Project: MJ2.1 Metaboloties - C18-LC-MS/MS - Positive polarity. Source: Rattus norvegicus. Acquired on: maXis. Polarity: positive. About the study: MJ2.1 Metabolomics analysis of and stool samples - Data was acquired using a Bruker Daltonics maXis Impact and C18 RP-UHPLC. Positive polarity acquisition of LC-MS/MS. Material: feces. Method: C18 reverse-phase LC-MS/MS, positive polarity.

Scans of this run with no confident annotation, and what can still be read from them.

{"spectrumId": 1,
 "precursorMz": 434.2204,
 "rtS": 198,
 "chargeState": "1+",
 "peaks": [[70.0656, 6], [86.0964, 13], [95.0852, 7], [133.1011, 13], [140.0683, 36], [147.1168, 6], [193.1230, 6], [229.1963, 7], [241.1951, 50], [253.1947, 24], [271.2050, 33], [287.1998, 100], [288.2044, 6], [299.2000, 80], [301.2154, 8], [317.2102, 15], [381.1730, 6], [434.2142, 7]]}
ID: Low-mass fragments fit 133.1011 C10H13+, 95.0852 C7H11+, 86.0964 C5H12N+.

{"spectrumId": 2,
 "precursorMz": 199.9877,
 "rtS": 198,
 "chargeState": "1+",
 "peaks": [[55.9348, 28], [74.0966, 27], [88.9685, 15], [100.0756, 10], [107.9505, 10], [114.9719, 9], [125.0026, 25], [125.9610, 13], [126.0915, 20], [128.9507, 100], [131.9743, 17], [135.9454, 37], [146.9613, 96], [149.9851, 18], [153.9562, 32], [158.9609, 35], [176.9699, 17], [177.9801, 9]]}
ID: Reads as inorganic or metal-containing ion. (p = 0.80)

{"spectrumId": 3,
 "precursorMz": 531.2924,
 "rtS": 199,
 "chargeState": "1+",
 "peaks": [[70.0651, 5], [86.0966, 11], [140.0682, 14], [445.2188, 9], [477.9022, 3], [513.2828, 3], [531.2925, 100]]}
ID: Precursor loses H2O to 513.2828. Low-mass fragments fit 86.0966 C5H12N+, 70.0651 C4H8N+. Commonly read as 86.0966 (leucine or isoleucine immonium), 70.0651 (proline immonium), though other structures fit.

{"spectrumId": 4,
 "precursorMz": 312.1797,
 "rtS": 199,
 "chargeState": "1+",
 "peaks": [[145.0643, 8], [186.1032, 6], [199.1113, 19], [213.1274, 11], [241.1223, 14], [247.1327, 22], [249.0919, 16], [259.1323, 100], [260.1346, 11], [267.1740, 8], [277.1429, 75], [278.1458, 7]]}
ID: Precursor loses H2O + NH3 to 277.1429. Tentative composition C16H26NO5+. (p = 0.54)

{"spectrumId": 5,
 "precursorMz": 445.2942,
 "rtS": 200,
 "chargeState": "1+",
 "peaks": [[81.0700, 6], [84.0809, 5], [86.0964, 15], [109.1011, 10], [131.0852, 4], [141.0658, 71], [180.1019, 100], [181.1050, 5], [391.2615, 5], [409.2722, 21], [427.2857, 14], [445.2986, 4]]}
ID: Precursor loses 2 H2O to 409.2722. Low-mass fragments fit 141.0658 C6H9N2O2+, 109.1011 C8H13+, 86.0964 C5H12N+.

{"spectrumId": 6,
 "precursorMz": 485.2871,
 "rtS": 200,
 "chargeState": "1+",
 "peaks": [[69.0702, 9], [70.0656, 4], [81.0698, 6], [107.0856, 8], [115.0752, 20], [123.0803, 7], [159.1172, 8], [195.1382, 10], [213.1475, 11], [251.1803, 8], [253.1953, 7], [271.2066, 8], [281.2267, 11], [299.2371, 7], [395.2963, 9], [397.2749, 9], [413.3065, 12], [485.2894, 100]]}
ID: Low-mass fragments fit 159.1172 C12H15+, 115.0752 C6H11O2+, 69.0702 C5H9+.

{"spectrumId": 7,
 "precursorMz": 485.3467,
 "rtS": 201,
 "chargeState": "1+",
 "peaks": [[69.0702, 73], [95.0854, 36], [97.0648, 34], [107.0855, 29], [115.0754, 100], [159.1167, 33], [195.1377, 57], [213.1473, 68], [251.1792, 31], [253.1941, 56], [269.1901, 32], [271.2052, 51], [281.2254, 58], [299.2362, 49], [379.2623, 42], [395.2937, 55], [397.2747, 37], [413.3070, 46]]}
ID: Fragments: 397.2747 C26H37O3+, 395.2937 C27H39O2+, 253.1941 C19H25+, 195.1377 C12H19O2+, 115.0754 C6H11O2+, 69.0702 C5H9+. Likely formula C27H48O7 ([M+H]+, ion C27H49O7+). (p = 0.77)

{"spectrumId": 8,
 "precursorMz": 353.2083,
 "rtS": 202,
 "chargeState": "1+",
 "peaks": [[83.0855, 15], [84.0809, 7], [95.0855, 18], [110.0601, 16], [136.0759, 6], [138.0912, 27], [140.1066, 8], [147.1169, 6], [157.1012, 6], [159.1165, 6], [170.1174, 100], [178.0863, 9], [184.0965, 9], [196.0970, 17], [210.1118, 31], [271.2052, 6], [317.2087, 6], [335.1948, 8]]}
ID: Tentative composition C18H29N2O5+. A better scan would help confirm this. (p = 0.65)

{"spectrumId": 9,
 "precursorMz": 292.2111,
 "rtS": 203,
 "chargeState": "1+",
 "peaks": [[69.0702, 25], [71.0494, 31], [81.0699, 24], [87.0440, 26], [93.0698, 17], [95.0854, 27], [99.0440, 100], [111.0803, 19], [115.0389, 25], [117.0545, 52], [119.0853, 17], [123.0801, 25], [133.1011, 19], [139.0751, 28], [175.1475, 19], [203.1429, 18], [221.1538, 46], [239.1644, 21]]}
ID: Main product ions: 221.1538 C14H21O2+, 117.0545 C5H9O3+, 99.0440 C5H7O2+. A weak lead: FA 14:1;O3, C14H26O5, [M+NH4]+. (p = 0.70)

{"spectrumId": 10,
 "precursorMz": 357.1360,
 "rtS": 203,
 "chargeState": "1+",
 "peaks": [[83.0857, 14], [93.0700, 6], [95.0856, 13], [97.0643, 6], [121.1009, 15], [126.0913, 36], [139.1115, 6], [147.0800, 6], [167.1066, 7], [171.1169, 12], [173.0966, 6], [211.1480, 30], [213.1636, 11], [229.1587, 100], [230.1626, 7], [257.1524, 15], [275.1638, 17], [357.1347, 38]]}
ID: Likely formula C17H24O6S ([M+H]+, ion C17H25O6S+). (p = 0.70)

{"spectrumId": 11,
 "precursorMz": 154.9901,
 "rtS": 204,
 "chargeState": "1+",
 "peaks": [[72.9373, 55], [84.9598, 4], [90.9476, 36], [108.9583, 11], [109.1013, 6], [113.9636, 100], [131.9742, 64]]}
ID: Reads as inorganic or metal-containing ion. (p = 0.80)

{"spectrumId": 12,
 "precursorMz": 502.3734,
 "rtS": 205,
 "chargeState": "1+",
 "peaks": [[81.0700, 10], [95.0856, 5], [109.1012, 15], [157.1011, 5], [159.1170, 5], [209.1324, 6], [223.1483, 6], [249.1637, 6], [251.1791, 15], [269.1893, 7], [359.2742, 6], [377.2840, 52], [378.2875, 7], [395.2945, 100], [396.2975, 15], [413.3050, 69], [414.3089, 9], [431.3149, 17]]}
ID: Likely formula C27H48O7 ([M+NH4]+, ion C27H52NO7+). Some main peaks are unassigned, so the spectrum may be mixed.

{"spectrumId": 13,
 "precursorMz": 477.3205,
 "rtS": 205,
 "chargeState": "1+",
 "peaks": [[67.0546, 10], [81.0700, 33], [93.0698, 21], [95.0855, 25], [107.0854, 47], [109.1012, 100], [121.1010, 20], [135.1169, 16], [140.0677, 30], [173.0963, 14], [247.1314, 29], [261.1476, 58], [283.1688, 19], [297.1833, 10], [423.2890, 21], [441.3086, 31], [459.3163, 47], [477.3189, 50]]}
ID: Precursor loses 3 H2O to 423.2890. Fragment formulas: 261.1476 C16H21O3+, 109.1012 C8H13+, 107.0854 C8H11+. Tentative composition C28H45O6+. (p = 0.51)

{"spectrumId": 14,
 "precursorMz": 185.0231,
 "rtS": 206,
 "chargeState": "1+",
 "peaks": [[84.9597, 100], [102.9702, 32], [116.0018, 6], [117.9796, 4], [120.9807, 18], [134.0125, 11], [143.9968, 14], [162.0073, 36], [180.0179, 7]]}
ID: Likely calcium adduct ion: CaC5H9N2O3+. (p = 0.93)

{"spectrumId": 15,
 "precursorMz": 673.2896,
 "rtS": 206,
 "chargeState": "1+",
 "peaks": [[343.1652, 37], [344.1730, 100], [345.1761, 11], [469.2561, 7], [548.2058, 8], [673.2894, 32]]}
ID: Ranked ion formulas (unconfirmed): C33H45N4O9S+ (100% of fragment height).

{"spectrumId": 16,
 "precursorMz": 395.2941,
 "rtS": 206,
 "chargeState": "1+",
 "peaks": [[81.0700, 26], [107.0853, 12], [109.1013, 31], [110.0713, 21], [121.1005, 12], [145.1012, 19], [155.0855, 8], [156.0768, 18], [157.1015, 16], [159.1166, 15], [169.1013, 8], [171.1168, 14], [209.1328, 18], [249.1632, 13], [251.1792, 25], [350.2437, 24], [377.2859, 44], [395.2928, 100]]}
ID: Composition C27H39O2+; not identified further. (p = 1.00)

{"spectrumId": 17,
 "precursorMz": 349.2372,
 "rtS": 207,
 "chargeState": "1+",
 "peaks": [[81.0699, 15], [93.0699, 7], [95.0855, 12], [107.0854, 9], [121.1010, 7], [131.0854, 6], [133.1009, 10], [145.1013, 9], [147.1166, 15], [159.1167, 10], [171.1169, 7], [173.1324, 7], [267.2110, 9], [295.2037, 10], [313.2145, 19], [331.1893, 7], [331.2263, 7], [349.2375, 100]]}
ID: Precursor loses H2O to 331.2263. Composition C21H33O4+; not identified further. (p = 1.00)

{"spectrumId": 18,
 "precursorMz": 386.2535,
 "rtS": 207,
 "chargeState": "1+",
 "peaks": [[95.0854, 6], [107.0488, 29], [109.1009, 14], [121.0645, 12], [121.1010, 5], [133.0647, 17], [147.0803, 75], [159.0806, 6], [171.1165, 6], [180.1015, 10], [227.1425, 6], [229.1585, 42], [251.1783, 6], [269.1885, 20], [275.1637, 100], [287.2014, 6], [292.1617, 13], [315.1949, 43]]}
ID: Tentative composition C20H36NO6+. This ion alone may not settle the call. (p = 0.75)

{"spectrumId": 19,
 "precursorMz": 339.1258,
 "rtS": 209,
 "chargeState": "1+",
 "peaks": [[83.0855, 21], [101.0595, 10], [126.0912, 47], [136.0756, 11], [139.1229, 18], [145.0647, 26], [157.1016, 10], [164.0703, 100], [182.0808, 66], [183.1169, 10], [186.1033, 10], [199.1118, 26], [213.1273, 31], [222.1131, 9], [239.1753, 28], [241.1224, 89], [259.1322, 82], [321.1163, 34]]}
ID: Precursor loses H2O to 321.1163. Low-mass fragments fit 139.1229 C8H15N2+, 126.0912 C7H12NO+, 83.0855 C6H11+.

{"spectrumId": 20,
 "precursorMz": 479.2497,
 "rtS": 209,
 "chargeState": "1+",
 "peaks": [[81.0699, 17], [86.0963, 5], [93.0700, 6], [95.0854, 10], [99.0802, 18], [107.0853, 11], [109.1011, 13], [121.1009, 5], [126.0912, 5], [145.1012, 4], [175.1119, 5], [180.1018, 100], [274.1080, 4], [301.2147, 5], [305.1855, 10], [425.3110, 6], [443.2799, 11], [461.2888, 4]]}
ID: Low-mass fragments fit 109.1011 C8H13+, 107.0853 C8H11+, 81.0699 C6H9+. Ranked ion formulas (unconfirmed): C23H35N4O7+ (87% of fragment height).

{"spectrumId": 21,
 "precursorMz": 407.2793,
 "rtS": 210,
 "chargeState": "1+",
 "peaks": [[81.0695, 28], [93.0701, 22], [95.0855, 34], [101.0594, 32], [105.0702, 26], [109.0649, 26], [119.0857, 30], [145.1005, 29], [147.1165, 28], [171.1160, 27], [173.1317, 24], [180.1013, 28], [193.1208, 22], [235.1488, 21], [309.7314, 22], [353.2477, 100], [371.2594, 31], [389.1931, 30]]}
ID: Precursor loses 2 H2O to 371.2594, 3 H2O to 353.2477. Low-mass fragments fit 145.1005 C11H13+, 119.0857 C9H11+, 95.0855 C7H11+.

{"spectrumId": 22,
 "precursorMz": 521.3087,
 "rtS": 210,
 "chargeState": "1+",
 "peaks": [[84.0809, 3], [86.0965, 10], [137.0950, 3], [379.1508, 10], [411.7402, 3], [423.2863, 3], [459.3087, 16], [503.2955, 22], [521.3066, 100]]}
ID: Low-mass fragments fit 86.0965 C5H12N+, 84.0809 C5H10N+. Commonly read as 86.0965 (leucine or isoleucine immonium), though other structures fit.

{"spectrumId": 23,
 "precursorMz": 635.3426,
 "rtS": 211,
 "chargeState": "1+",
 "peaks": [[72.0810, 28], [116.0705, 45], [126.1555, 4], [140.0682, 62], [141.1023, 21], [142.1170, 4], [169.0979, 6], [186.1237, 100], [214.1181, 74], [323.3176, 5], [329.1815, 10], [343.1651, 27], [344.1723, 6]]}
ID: Low-mass fragments fit 141.1023 C7H13N2O+, 116.0705 C5H10NO2+, 72.0810 C4H10N+.

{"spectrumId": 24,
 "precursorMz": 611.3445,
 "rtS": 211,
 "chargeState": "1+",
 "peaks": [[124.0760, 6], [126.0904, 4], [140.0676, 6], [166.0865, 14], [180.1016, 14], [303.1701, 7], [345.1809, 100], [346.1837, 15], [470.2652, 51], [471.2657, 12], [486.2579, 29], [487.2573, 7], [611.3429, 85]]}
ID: Likely formula C33H46N4O7 ([M+H]+, ion C33H47N4O7+). Class: Tetrapyrroles and derivatives. (p = 0.87).
Chance of each structure for C33H46N4O7 [M+H]+: 9% CCC1C(C=C2NC(Cc3[nH]c(CC4NC(=O)C(C(C)O)=C4C)c(C)c3CCC(=O)O)=C(CCC(=O)O)C2C)NC(=O)C1C; 7% CCC1C(CC2=NC(Cc3[nH]c(CC4NC(=O)C(CCO)=C4C)c(C)c3CCC(=O)O)C(CCC(=O)O)=C2C)NC(=O)C1C (in silico); 4% CCC1=C(C)C(Cc2[nH]c(Cc3[nH]c(CC4NC(=O)C(C)C4CCO)c(C)c3CCC(=O)O)c(CCC(=O)O)c2C)NC1=O (in silico); 80% none of these

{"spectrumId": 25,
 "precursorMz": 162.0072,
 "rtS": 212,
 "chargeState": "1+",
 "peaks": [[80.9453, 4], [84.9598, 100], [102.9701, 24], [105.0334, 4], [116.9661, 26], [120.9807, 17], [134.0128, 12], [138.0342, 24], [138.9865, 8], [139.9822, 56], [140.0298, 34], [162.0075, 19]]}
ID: Reads as inorganic or metal-containing ion. (p = 0.80)
